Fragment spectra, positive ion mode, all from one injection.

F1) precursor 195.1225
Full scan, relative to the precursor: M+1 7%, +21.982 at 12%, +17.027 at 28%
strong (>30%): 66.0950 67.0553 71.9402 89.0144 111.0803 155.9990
Ion formula probably C8H19O5+. Some main peaks are unassigned, so the spectrum may be mixed. Eluted at 29.6 min. Collision energy 53.

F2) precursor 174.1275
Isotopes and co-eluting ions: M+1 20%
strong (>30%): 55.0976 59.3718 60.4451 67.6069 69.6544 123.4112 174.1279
Ion formula probably C12H16N+. This scan alone may not settle the call. Some main peaks are unassigned, so the spectrum may be mixed. Eluted at 29.6 min. Collision energy 53.

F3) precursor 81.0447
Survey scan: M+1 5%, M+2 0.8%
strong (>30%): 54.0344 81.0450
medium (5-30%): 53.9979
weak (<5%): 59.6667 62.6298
C4H5N2+; most likely C4H4N2 as [M+H]+. No structure assigned. Eluted at 29.7 min. Collision energy 53.
Peak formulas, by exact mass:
81.0450 C4H5N2+ (precursor)
54.0344 C3H4N+
Possible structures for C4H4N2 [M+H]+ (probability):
Pyrimidine, c1cncnc1: 0.29
Pyridazine, c1ccnnc1: 0.07
Pyrazine, c1cnccn1: 0.07
something else: 0.57

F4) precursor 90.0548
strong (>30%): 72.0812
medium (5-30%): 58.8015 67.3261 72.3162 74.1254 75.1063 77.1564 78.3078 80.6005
The ion is C3H8NO2+. This scan alone may not settle the call. Some main peaks are unassigned, so the spectrum may be mixed. Eluted at 29.7 min. Collision energy 53.

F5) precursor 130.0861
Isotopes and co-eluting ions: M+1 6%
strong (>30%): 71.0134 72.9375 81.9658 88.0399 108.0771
The ion is C6H12NO2+. Eluted at 29.7 min. Collision energy 53.

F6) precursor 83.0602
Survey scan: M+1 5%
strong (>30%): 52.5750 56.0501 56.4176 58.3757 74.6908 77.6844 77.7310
The ion is C4H7N2+. This scan alone may not settle the call. Some main peaks are unassigned, so the spectrum may be mixed. Eluted at 29.7 min. Collision energy 53.

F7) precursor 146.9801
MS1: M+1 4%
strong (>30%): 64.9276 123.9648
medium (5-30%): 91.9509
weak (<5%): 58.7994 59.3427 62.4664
Likely inorganic or metal-containing ion. This scan alone may not settle the call. Eluted at 29.7 min. Collision energy 53.

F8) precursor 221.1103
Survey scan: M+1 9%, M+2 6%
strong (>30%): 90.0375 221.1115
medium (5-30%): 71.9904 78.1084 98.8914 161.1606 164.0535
Likely Xylazine, Cc1cccc(C)c1NC1=NCCCS1 or a close isomer (C12H16N2S, [M+H]+). Class: Benzene and substituted derivatives. Eluted at 29.8 min. Collision energy 53.
Peak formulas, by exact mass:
221.1115 C12H17N2S+ (precursor)
164.0535 C9H10NS+
90.0375 C3H8NS+
71.9904 C2H2NS+
Possible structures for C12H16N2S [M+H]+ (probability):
Xylazine, Cc1cccc(C)c1NC1=NCCCS1: 0.44
something else: 0.56

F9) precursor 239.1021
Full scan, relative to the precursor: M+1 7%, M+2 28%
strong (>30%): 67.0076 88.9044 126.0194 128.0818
Ion formula probably C11H15N2O4+. Eluted at 29.8 min. Collision energy 53.

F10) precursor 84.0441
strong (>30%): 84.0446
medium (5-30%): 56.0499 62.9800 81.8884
C4H6NO+; most likely C4H5NO as [M+H]+. No structure assigned. The spectrum may be mixed. Eluted at 29.8 min. Collision energy 53.

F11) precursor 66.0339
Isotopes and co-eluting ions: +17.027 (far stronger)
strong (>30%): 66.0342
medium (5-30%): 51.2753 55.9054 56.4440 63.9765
Ion formula probably C4H4N+. This ion alone may not settle the call. Eluted at 29.8 min. Collision energy 53.

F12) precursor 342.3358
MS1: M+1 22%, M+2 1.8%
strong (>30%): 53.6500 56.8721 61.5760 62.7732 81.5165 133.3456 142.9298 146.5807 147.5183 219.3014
Ion formula probably C21H44NO2+. This scan alone may not settle the call. Some main peaks are unassigned, so the spectrum may be mixed. Eluted at 29.8 min. Collision energy 53.

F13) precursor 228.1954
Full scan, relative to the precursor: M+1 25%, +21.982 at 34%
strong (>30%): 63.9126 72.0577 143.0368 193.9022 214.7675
The ion is C13H26NO2+. Some main peaks are unassigned, so the spectrum may be mixed. Eluted at 29.8 min. Collision energy 53.

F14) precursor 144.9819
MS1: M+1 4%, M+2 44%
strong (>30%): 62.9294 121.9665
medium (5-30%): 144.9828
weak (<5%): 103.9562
Likely inorganic or metal-containing ion. Eluted at 29.8 min. Collision energy 53.

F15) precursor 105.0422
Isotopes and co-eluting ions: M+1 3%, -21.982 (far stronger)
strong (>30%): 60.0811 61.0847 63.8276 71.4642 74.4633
The ion is C4H6N2Na+. This ion alone may not settle the call. Some main peaks are unassigned, so the spectrum may be mixed. Eluted at 29.8 min. Collision energy 53.

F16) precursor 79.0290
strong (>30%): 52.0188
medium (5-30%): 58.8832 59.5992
C4H3N2+; most likely C4H2N2 as [M+H]+. No structure assigned. This scan alone may not settle the call. Eluted at 29.8 min. Collision energy 53.
Peak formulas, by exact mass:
52.0188 C3H2N+

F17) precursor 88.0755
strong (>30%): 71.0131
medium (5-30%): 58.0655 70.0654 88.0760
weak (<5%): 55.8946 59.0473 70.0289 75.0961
The ion is C4H10NO+. This scan alone may not settle the call. Some main peaks are unassigned, so the spectrum may be mixed. The spectrum may be mixed. Eluted at 29.8 min. Collision energy 53.

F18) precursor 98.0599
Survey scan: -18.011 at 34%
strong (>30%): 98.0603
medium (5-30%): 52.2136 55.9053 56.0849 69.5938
Ion formula probably C5H8NO+. This scan alone may not settle the call. Eluted at 29.8 min. Collision energy 53.

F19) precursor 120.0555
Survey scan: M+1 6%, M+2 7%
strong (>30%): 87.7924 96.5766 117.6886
Ion formula probably C6H6N3+. This scan alone may not settle the call. Some main peaks are unassigned, so the spectrum may be mixed. Eluted at 29.8 min. Collision energy 53.

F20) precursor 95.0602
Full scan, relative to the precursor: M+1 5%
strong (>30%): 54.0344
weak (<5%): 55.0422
The ion is C5H7N2+. Eluted at 29.9 min. Collision energy 53.
Peak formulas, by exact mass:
54.0344 C3H4N+

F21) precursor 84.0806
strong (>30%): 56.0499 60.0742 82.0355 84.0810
C5H10N+; most likely C5H9N as [M+H]+. No structure assigned. The spectrum may be mixed. Eluted at 29.9 min. Collision energy 53.

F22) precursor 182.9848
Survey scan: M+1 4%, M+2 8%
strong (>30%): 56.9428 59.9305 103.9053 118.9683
Likely inorganic or metal-containing ion. Eluted at 29.9 min. Collision energy 53.

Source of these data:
Species: Rattus norvegicus
Mass spectrometer: Thermo Q Exactive Orbitrap
Study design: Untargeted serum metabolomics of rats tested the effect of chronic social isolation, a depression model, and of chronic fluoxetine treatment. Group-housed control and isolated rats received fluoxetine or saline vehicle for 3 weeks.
Sample metadata: treatment: fluoxetine; time: 3 weeks treatment; material: serum; health: control (group housed); dose: 15 mg/kg/day
Project: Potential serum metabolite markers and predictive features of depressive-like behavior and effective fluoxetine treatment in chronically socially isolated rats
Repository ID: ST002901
